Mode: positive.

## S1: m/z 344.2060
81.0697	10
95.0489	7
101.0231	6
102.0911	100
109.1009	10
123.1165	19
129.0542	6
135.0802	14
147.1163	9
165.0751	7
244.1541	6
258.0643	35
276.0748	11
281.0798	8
Best ion formula, uncertain: C17H30NO6+. Retention 3.4 min.
Peak assignments: 81.0697: C6H9+; 95.0489: C6H7O+; 101.0231: C4H5O3+; 109.1009: C8H13+; 123.1165: C9H15+; 129.0542: C6H9O3+; 135.0802: C9H11O+; 147.1163: C11H15+; 165.0751: C6H13O5+; 244.1541: C12H22NO4+

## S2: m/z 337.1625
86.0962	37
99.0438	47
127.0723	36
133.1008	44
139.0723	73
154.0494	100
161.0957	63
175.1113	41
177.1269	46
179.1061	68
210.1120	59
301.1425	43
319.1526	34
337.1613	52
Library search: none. Formula: undetermined. Mass differences fit H2O to 319.1526, 2 H2O to 301.1425, C6H10O5 to 175.1113. Small ions: 133.1008 C10H13+, 99.0438 C5H7O2+, 86.0962 C5H12N+. Commonly read as 86.0962 (leucine or isoleucine immonium), though other structures fit. Retention 3.4 min.

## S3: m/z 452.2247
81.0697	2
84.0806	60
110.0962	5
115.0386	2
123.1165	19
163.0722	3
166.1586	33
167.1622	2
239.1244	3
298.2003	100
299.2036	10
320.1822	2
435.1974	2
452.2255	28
[M+Na]+ of C21H35NO8; best candidate, uncertain: COC(=O)CCC(=O)OCCN1C(C)(C)CC(OC(=O)CCC(=O)OC)CC1(C)C. Retention 3.4 min.
Peak assignments: 84.0806: C5H10N+; 110.0962: C7H12N+; 123.1165: C9H15+; 166.1586: C11H20N+; 298.2003: C16H28NO4+; 452.2255: C21H35NNaO8+ (precursor)
Possible structures for C21H35NO8 [M+Na]+ (probability): COC(=O)CCC(=O)OCCN1C(C)(C)CC(OC(=O)CCC(=O)OC)CC1(C)C (0.52); something else (0.48)

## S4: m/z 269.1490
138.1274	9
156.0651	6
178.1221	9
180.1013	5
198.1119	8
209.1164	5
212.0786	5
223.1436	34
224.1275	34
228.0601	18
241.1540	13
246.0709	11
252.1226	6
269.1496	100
Best ion formula, uncertain: C13H21N2O4+. Retention 3.4 min.
Peak assignments: 138.1274: C9H16N+; 156.0651: C7H10NO3+; 178.1221: C11H16NO+ (loss of C2H5NO3); 180.1013: C10H14NO2+ (loss of C3H7NO2); 198.1119: C10H16NO3+ (loss of C3H5NO); 209.1164: C12H17O3+ (loss of CH4N2O); 212.0786: C9H12N2O4+•; 223.1436: C12H19N2O2+ (loss of CH2O2); 224.1275: C12H18NO3+ (loss of CH3NO); 241.1540: C12H21N2O3+ (loss of CO); 252.1226: C13H18NO4+ (loss of NH3); 269.1496: C13H21N2O4+ (precursor)

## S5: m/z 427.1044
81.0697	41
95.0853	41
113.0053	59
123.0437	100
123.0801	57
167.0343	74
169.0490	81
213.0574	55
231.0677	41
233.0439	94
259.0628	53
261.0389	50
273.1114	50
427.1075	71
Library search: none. Formula: undetermined. Small ions: 169.0490 C8H9O4+, 123.0801 C8H11O+, 123.0437 C7H7O2+, 95.0853 C7H11+, 81.0697 C6H9+. Retention 3.4 min.

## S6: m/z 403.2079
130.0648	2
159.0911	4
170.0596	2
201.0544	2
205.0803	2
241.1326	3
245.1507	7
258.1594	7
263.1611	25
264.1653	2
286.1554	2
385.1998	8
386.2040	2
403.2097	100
Ion C21H32NaO6+, likely [M+Na]+ of C21H32O6; structure open. Retention 3.4 min.
Peak assignments: 201.0544: C12H9O3+; 245.1507: C14H22NaO2+; 258.1594: C15H23NaO2+•; 263.1611: C14H24NaO3+; 403.2097: C21H32NaO6+ (precursor)

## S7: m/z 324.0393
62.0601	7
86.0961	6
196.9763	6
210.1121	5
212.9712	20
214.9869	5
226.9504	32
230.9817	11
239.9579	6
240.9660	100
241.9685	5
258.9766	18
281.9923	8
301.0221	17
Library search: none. Candidate ion formulas, none certain: C12H16Cl2NO5+ 0.23. Small ions: 86.0961 C5H12N+, 62.0601 C2H8NO+. Retention 3.4 min.

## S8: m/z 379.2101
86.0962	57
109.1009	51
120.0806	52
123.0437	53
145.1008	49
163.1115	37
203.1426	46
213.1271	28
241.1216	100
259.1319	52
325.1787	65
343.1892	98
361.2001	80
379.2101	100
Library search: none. Formula: undetermined. Mass differences fit H2O to 361.2001, 2 H2O to 343.1892, 3 H2O to 325.1787. Small ions: 163.1115 C11H15O+, 145.1008 C11H13+, 123.0437 C7H7O2+, 120.0806 C8H10N+, 109.1009 C8H13+, 86.0962 C5H12N+. Commonly read as 120.0806 (phenylalanine immonium), 86.0962 (leucine or isoleucine immonium), though other structures fit. Retention 3.4 min.

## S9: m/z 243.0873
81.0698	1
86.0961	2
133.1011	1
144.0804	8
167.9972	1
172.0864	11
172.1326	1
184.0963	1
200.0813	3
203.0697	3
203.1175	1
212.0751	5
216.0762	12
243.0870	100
[M+H]+ of C12H10N4O2; a weak lead is lumichrome, Cc1cc2nc3[nH]c(=O)[nH]c(=O)c3nc2cc1C or something close to it. Retention 3.5 min.
Peak assignments: 144.0804: C10H10N+ (loss of C2HN3O2); 172.0864: C10H10N3+ (loss of C2HNO2); 200.0813: C11H10N3O+ (loss of HNCO); 216.0762: C11H10N3O2+ (loss of HCN); 243.0870: C12H11N4O2+ (precursor)
Possible structures for C12H10N4O2 [M+H]+ (probability): lumichrome, Cc1cc2nc3[nH]c(=O)[nH]c(=O)c3nc2cc1C (0.25); something else (0.75)

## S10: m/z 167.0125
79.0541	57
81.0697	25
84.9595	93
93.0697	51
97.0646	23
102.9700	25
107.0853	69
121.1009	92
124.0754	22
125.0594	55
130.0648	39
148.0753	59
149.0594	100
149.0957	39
Likely inorganic or metal-containing ion. A better scan would help confirm this. Retention 3.5 min.

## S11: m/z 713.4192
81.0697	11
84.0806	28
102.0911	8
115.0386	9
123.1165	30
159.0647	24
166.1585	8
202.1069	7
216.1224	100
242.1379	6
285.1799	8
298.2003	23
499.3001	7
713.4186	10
Best ion formula, uncertain: C36H61N2O12+. Retention 3.5 min.
Peak assignments: 81.0697: C6H9+; 84.0806: C5H10N+; 102.0911: C5H12NO+; 115.0386: C5H7O3+; 123.1165: C9H15+; 159.0647: C7H11O4+; 166.1585: C11H20N+; 202.1069: C9H16NO4+; 216.1224: C10H18NO4+; 242.1379: C12H20NO4+; 285.1799: C14H25N2O4+; 298.2003: C16H28NO4+; 499.3001: C25H43N2O8+; 713.4186: C36H61N2O12+ (precursor)

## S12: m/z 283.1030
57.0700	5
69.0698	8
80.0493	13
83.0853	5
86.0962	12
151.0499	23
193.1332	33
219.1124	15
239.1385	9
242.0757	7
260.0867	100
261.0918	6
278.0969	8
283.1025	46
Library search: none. Formula: undetermined. Small ions: 86.0962 C5H12N+, 83.0853 C6H11+, 80.0493 C5H6N+, 69.0698 C5H9+, 57.0700 C4H9+. Retention 3.5 min.

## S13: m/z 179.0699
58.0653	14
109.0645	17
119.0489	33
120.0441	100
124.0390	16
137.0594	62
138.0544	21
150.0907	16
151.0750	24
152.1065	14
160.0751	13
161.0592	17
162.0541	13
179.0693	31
Ion C10H11O3+, likely [M+H]+ of C10H10O3; structure open. Retention 3.5 min.

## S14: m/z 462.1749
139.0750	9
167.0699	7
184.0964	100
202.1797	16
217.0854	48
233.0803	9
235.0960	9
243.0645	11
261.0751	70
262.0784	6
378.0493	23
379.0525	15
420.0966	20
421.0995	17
Ion C23H28NO9+, likely [M+H]+ of C23H27NO9; structure open. Retention 3.5 min.
Peak assignments: 139.0750: C8H11O2+; 167.0699: C9H11O3+; 184.0964: C9H14NO3+; 217.0854: C13H13O3+; 233.0803: C13H13O4+; 235.0960: C13H15O4+; 243.0645: C14H11O4+; 261.0751: C14H13O5+

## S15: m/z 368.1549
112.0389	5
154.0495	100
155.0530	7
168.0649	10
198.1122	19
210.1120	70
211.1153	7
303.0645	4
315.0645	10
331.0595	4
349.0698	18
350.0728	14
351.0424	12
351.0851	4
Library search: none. Formula: undetermined. Small ions: 168.0649 C8H10NO3+, 154.0495 C7H8NO3+, 112.0389 C5H6NO2+. Retention 3.5 min.

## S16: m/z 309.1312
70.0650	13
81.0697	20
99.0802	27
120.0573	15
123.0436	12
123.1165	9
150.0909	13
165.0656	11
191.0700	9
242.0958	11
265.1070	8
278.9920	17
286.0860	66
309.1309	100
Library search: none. Formula: undetermined. Small ions: 150.0909 C9H12NO+, 123.1165 C9H15+, 123.0436 C7H7O2+, 99.0802 C6H11O+, 81.0697 C6H9+, 70.0650 C4H8N+. Commonly read as 70.0650 (proline immonium), though other structures fit. Retention 3.5 min.

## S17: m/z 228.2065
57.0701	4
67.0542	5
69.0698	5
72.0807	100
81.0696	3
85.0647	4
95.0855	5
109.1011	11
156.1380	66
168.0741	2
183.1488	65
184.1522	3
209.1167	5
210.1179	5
Composition C12H26N3O+; not identified further. A better scan would help confirm this. Retention 3.6 min.
Peak assignments: 57.0701: C4H9+; 67.0542: C5H7+; 69.0698: C5H9+; 72.0807: C4H10N+; 95.0855: C7H11+; 109.1011: C8H13+; 156.1380: C9H18NO+ (loss of C3H8N2); 183.1488: C10H19N2O+ (loss of C2H7N)

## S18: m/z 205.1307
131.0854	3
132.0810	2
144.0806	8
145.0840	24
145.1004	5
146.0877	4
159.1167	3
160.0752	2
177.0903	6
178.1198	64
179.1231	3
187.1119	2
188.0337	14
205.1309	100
Composition C10H18N2NaO+; not identified further. A better scan would help confirm this. Retention 3.6 min.
Peak assignments: 178.1198: C9H17NNaO+ (loss of HCN); 205.1309: C10H18N2NaO+ (precursor)

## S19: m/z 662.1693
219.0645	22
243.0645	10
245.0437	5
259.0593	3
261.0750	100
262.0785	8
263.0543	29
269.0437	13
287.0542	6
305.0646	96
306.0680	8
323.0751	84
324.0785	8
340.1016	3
Ion C30H32NO16+, likely [2M+NH4]+ of C15H14O8; structure open. This ion alone may not settle the call. Retention 3.6 min.
Peak assignments: 219.0645: C12H11O4+; 243.0645: C14H11O4+; 245.0437: C13H9O5+; 261.0750: C14H13O5+; 263.0543: C13H11O6+; 269.0437: C15H9O5+; 287.0542: C15H11O6+; 305.0646: C15H13O7+; 323.0751: C15H15O8+

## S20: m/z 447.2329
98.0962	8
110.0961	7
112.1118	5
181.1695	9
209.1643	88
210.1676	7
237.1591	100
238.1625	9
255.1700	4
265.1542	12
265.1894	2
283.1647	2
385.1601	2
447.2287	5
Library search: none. Candidate ion formulas, none certain: C20H35N2O9+ 0.40. Small ions: 110.0961 C7H12N+, 98.0962 C6H12N+. Retention 3.6 min.

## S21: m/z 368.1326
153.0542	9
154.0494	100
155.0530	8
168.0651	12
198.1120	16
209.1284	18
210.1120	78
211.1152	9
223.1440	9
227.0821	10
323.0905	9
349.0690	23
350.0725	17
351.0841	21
Best ion formula, uncertain: C17H22NO8+. A better scan would help confirm this. Retention 3.6 min.
Peak assignments: 153.0542: C8H9O3+; 154.0494: C7H8NO3+; 168.0651: C8H10NO3+; 198.1120: C10H16NO3+; 210.1120: C11H16NO3+

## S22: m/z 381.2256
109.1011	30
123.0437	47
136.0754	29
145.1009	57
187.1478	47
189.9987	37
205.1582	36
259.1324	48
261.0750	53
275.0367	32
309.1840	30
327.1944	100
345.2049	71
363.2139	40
Ion C21H33O6+, likely [M+H]+ of C21H32O6; structure open. Retention 3.6 min.
Peak assignments: 109.1011: C8H13+; 123.0437: C7H7O2+; 145.1009: C11H13+; 187.1478: C14H19+; 205.1582: C14H21O+; 309.1840: C21H25O2+ (loss of H8O4); 327.1944: C21H27O3+ (loss of 3 H2O); 345.2049: C21H29O4+ (loss of 2 H2O)

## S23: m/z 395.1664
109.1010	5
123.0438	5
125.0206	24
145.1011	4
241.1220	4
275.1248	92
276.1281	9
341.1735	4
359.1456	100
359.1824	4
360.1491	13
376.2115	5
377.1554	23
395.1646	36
Ion C18H28NaO8+, likely [M+Na]+ of C18H28O8; structure open. Retention 3.6 min.
Peak assignments: 109.1010: C8H13+; 123.0438: C7H7O2+; 125.0206: C4H6NaO3+; 241.1220: C16H17O2+; 275.1248: C14H20NaO4+; 377.1554: C18H26NaO7+ (loss of H2O); 395.1646: C18H28NaO8+ (precursor)

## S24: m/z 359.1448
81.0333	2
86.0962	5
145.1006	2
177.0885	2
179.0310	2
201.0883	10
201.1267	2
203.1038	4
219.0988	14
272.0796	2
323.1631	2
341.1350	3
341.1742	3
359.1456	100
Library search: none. Formula: undetermined. Mass differences fit H2O to 341.1350. Small ions: 145.1006 C11H13+, 86.0962 C5H12N+, 81.0333 C5H5O+. Commonly read as 86.0962 (leucine or isoleucine immonium), though other structures fit. Retention 3.6 min.

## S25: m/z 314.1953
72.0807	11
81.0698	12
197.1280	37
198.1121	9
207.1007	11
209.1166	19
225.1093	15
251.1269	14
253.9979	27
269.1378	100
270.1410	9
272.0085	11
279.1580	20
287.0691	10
Ion C16H28NO5+, likely [M+NH4]+ of C16H24O5; structure open. Retention 3.6 min.
Peak assignments: 81.0698: C6H9+; 198.1121: C10H16NO3+; 209.1166: C12H17O3+; 251.1269: C14H19O4+ (loss of C2H9NO); 269.1378: C14H21O5+ (loss of C2H7N); 279.1580: C16H23O4+ (loss of H2O + NH3)

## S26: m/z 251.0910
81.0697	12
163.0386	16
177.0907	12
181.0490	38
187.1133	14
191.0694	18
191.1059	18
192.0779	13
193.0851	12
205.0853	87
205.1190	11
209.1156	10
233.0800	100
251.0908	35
[M+H]+ of C13H14O5, probably Citrinin, CC1=C2C(=COC(C)C2C)C(=O)C(C(=O)O)=C1O. Retention 3.6 min.
Peak assignments: 81.0697: C6H9+; 163.0386: C9H7O3+ (loss of C4H8O2); 177.0907: C11H13O2+ (loss of C2H2O3); 181.0490: C9H9O4+ (loss of C4H6O); 191.0694: C11H11O3+ (loss of C2H4O2); 192.0779: C11H12O3+•; 193.0851: C11H13O3+ (loss of C2H2O2); 205.0853: C12H13O3+ (loss of CH2O2); 233.0800: C13H13O4+ (loss of H2O); 251.0908: C13H15O5+ (precursor)
Possible structures for C13H14O5 [M+H]+ (probability): Citrinin, CC1=C2C(=COC(C)C2C)C(=O)C(C(=O)O)=C1O (0.86); something else (0.14)

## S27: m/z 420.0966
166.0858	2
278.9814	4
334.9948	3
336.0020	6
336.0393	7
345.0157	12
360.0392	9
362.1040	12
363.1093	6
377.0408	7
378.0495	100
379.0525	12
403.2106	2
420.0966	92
Probably not a sample metabolite as such: iron adduct ion, FeC18H24N2O6+. Retention 3.6 min.

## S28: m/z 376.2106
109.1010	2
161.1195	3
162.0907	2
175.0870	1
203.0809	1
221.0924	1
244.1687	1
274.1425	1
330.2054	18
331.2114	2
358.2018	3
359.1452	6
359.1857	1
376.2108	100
Best ion formula, uncertain: C21H30NO5+. Retention 3.6 min.
Peak assignments: 109.1010: C8H13+; 161.1195: C11H15N+•; 162.0907: C10H12NO+; 244.1687: C16H22NO+; 274.1425: C16H20NO3+; 330.2054: C20H28NO3+ (loss of CH2O2); 359.1857: C21H27O5+ (loss of NH3); 376.2108: C21H30NO5+ (precursor)
Possible structures for C21H29NO5 [M+H]+ (probability): CCC1C2C(CCCN3C(C4CCC(=O)O4)CCC23)OC12C=C(C)C(=O)O2 (0.19); something else (0.81)

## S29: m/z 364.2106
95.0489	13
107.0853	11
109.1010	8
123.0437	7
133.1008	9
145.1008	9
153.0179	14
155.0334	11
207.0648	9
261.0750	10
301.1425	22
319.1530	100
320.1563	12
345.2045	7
Ion C20H30NO5+, likely [M+NH4]+ of C20H26O5; structure open. A better scan would help confirm this. Retention 3.6 min.
Peak assignments: 95.0489: C6H7O+; 107.0853: C8H11+; 109.1010: C8H13+; 123.0437: C7H7O2+; 133.1008: C10H13+; 145.1008: C11H13+; 153.0179: C7H5O4+; 155.0334: C7H7O4+; 207.0648: C11H11O4+; 301.1425: C18H21O4+ (loss of C2H9NO); 319.1530: C18H23O5+ (loss of C2H7N)

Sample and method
Source: Alternaria
MS platform: Q Exactive
This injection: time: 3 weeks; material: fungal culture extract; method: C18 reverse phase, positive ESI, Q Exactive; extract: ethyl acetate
Data set: Chemical and Genetic Fungal Diversity
Tags: LCMS, ALTERNARIA
Accession: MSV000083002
